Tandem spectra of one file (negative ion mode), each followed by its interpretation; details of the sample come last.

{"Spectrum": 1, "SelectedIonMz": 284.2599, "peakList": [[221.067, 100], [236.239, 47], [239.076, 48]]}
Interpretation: Best ion formula, uncertain: C17H34NO2-. This scan alone may not settle the call. Much of the strong signal is not assigned to this ion. Retention time: 11.2 min.

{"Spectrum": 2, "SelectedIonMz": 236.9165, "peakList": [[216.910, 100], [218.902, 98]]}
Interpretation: Likely inorganic or metal-containing ion. This scan alone may not settle the call. (p = 0.78). Retention time: 11.6 min.

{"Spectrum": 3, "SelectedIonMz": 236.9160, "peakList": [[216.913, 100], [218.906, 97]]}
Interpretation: Likely inorganic or metal-containing ion. This scan alone may not settle the call. (p = 0.78). Retention time: 11.6 min.

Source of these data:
Mass spectrometer: Bruker timsTOF
Run type: blank
Title: Seasonal Signatures in Asparagopsis taxiformis (Rhodophyta) Holobiont: Linking Epiphytic Microbial Communities, Metabolite Profiles, and Bioactivity
